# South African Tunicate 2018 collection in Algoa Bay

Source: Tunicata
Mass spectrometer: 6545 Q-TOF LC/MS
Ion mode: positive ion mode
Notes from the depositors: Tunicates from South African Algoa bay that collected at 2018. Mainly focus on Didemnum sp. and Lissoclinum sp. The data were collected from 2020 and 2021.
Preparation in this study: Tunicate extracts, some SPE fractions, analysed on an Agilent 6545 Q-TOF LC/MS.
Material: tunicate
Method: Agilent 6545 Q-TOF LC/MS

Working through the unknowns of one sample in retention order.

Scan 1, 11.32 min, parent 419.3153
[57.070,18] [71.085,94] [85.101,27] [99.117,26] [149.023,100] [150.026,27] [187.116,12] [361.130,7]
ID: Formula candidates: C26H43O4+ 0.87. Under C26H43O4+: fragments: 149.023 C8H5O3+, 99.117 C7H15+, 85.101 C6H13+, 71.085 C5H11+, 57.070 C4H9+. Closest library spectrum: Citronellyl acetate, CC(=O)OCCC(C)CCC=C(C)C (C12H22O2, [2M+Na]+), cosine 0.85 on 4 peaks; too weak to name it.

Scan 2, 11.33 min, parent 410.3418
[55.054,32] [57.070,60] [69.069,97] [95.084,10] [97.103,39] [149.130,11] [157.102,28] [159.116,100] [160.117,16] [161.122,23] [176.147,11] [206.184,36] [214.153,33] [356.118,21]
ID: Formula candidates: C28H44NO+ 0.70. If right, neutral C28H43NO, [M+H]+. Under C28H44NO+: fragment formulas: 159.116 C12H15+, 69.069 C5H9+, 57.070 C4H9+, 55.054 C4H7+.

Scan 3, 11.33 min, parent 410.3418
[55.055,100] [C4H7+] [69.071,53] [C5H9+] [79.054,30] [C6H7+] [83.089,17] [105.068,6] [143.086,23] [C11H11+] [148.123,25] [162.125,13] [256.166,5]
ID: Ion formula probably C28H44NO+.
